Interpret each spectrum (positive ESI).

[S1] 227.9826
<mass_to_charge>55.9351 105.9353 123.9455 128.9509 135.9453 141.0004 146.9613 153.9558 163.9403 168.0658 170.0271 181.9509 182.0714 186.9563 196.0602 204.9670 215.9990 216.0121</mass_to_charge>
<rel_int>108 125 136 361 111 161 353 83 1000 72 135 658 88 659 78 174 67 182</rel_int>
Reads as inorganic or metal-containing ion. Estimated probability 0.80. Eluted at 3.0 min.

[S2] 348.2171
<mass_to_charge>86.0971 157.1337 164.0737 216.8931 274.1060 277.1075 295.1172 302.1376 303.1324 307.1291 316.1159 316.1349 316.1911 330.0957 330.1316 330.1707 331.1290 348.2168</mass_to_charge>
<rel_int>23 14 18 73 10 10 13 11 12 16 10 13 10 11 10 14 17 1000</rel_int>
Losses from the precursor: CH4O to 316.1911. Ion formula probably C20H30NO4+. This scan alone may not settle the call. Eluted at 3.0 min.

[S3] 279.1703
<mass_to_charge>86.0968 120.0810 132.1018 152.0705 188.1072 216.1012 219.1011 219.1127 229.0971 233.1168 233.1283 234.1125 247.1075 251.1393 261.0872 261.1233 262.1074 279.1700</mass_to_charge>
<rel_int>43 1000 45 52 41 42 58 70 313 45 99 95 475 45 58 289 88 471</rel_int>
Ion formula probably C15H23N2O3+. Eluted at 3.0 min.

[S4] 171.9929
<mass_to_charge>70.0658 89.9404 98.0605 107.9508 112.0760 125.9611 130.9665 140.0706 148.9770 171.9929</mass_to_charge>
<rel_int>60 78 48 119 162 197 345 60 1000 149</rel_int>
Reads as inorganic or metal-containing ion. Estimated probability 0.80. Eluted at 3.1 min.

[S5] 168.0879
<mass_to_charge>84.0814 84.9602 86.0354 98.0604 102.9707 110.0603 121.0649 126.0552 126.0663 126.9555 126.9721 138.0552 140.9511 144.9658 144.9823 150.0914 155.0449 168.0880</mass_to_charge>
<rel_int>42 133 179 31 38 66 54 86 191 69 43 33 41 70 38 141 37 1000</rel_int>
The ion is C6H10N5O+. Possibly formed in the source. Eluted at 3.1 min.

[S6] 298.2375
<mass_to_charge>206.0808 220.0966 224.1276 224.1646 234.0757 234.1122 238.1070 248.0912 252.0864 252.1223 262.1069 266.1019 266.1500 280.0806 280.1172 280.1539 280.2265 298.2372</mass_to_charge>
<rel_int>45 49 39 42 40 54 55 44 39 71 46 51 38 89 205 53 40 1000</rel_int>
Ion formula probably C17H32NO3+. Eluted at 3.1 min.

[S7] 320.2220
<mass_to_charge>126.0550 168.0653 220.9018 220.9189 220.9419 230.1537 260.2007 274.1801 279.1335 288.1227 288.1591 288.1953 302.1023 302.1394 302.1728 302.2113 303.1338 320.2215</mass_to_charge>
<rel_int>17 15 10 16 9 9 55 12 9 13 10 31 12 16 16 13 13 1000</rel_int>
Losses from the precursor: H2O to 302.2113, C2H6O to 274.1801, C2H4O2 to 260.2007. The ion is C19H30NO3+. Eluted at 3.1 min.

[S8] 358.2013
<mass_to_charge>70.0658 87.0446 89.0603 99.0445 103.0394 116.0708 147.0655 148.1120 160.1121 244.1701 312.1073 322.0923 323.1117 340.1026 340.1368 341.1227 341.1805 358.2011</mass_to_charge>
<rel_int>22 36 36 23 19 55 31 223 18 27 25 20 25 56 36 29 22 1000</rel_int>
Fragments with one fitting formula: 148.1120 C10H14N+, 116.0708 C5H10NO2+, 87.0446 C4H7O2+. Tentative formulas, best first: C21H28NO4+, score 0.48. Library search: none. Eluted at 3.1 min.

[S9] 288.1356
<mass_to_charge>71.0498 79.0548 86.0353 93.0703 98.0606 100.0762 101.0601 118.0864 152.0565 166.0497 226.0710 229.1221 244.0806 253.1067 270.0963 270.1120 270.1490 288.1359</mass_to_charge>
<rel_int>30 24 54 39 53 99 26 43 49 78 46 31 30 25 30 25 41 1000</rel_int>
Fragments with one fitting formula: 118.0864 C5H12NO2+, 100.0762 C5H10NO+, 98.0606 C5H8NO+. No confident formula. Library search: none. Eluted at 3.1 min.

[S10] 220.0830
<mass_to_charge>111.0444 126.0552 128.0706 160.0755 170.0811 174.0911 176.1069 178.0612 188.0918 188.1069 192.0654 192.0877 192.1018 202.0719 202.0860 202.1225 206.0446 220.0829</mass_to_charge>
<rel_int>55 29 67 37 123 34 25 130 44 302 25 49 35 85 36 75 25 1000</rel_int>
Losses from the precursor: H2O to 202.0719, CO to 192.0877. Ion formula probably C9H10N5O2+. The call may need more than this one scan. Eluted at 3.1 min.

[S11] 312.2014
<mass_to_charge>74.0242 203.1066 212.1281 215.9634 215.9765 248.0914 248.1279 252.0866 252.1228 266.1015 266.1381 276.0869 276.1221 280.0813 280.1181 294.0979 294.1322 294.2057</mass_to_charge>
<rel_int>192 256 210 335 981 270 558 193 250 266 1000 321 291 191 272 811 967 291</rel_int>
Ion formula probably C13H30NO7+. This scan alone may not settle the call. Eluted at 3.1 min.

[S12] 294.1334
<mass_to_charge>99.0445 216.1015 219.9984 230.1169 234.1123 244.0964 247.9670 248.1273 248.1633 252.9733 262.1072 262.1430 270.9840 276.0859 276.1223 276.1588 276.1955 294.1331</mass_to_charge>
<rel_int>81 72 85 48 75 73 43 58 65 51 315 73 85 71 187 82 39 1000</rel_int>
Losses from the precursor: CH4O to 262.1072, C2H4O2 to 234.1123, CH2O2 + H2O to 230.1169. The ion is C15H20NO5+. This scan alone may not settle the call. Eluted at 3.2 min.

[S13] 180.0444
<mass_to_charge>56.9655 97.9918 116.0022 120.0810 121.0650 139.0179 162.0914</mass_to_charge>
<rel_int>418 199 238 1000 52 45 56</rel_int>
Probably not a sample metabolite as such: calcium adduct ion, CaC6H10N3O+. Estimated probability 0.77. Eluted at 3.2 min.

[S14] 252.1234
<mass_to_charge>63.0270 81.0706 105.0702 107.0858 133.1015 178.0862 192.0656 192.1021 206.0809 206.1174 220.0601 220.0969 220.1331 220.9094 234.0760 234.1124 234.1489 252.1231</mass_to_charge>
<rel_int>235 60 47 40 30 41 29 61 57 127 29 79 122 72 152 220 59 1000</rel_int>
Losses from the precursor: CH4O to 220.0969, CH2O2 to 206.1174, C2H4O2 to 192.1021. The ion is C13H18NO4+. Estimated probability 0.99. Eluted at 3.3 min.

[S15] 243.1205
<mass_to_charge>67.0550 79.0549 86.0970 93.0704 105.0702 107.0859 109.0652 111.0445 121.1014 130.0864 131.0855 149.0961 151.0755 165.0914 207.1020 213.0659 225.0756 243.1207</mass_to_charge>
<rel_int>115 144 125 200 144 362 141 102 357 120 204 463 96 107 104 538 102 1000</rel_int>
Fragments with one fitting formula: 131.0855 C10H11+, 107.0859 C8H11+, 93.0704 C7H9+. No confident formula. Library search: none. Eluted at 3.3 min.

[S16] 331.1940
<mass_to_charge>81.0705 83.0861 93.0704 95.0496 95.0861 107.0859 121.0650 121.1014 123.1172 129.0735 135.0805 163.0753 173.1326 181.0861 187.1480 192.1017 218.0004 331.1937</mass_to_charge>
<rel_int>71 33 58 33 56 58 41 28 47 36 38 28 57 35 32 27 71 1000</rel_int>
Fragments with one fitting formula: 107.0859 C8H11+, 93.0704 C7H9+, 81.0705 C6H9+. No confident formula. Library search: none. Eluted at 3.3 min.

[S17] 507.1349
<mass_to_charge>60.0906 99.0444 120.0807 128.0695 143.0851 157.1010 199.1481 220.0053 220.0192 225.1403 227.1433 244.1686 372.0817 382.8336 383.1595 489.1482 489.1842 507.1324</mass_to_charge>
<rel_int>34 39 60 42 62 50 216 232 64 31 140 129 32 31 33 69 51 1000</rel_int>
Fragments with one fitting formula: 157.1010 C12H13+, 120.0807 C8H10N+, 99.0444 C5H7O2+. Commonly read as 120.0807 (phenylalanine immonium), though other structures fit. No confident formula. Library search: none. Eluted at 3.3 min.

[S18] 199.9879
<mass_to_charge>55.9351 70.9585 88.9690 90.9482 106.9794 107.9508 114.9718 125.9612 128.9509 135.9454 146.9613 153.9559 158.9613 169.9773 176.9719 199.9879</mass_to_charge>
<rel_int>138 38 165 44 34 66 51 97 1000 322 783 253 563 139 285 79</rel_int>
Reads as inorganic or metal-containing ion. Estimated probability 0.80. Eluted at 3.4 min.

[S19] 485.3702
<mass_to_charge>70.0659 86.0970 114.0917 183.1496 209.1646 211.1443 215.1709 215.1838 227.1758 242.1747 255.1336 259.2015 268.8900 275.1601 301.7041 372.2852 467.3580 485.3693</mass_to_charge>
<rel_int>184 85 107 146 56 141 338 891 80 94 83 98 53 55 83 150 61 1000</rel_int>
Fragments with one fitting formula: 114.0917 C6H12NO+, 86.0970 C5H12N+. No confident formula. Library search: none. Eluted at 3.4 min.

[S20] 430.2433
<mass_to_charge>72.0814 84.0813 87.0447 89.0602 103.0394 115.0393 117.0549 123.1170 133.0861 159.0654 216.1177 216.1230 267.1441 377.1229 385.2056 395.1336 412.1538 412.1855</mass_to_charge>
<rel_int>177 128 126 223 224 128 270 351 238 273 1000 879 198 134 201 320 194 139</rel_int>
Fragments with one fitting formula: 159.0654 C7H11O4+, 123.1170 C9H15+, 117.0549 C5H9O3+. No confident formula. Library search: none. Eluted at 3.4 min.

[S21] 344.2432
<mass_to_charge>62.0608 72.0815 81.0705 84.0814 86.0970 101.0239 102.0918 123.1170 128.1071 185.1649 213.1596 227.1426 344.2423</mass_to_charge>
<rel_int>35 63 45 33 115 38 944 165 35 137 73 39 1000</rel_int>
Ion formula probably C18H34NO5+. Estimated probability 0.69. Eluted at 3.4 min.

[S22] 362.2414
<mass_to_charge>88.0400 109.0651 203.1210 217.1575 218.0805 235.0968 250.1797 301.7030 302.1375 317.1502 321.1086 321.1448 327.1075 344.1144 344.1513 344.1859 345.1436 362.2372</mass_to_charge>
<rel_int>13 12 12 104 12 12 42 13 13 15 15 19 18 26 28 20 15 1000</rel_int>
Fragments with one fitting formula: 109.0651 C7H9O+, 88.0400 C3H6NO2+. No confident formula. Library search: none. Eluted at 3.4 min.

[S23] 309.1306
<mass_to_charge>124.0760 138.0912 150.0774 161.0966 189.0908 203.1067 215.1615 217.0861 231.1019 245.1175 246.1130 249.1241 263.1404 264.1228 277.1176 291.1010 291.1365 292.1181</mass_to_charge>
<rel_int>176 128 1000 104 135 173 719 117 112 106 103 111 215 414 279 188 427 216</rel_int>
The ion is C12H17N6O4+. This scan alone may not settle the call. Eluted at 3.4 min.

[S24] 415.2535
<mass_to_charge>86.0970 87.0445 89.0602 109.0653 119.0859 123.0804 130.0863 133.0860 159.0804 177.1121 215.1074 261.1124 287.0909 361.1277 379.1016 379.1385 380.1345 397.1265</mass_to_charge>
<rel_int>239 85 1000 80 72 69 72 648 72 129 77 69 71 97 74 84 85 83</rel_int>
Fragments with one fitting formula: 133.0860 C6H13O3+, 89.0602 C4H9O2+, 86.0970 C5H12N+. Commonly read as 133.0860 (polyethylene glycol unit), 89.0602 (polyethylene glycol unit), 86.0970 (leucine or isoleucine immonium), though other structures fit. No confident formula. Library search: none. Eluted at 3.4 min.

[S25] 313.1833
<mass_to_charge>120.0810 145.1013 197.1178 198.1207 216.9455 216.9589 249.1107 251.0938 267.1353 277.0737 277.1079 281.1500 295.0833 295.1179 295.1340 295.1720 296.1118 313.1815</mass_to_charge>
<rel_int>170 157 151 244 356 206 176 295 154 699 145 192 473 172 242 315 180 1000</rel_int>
No confident formula. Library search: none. Eluted at 3.4 min.

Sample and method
Source given for the study: environmental samples
Extract: PPL solid-phase extraction
Method: laboratory 8
Material: algae extract 5% in marine DOM
Study: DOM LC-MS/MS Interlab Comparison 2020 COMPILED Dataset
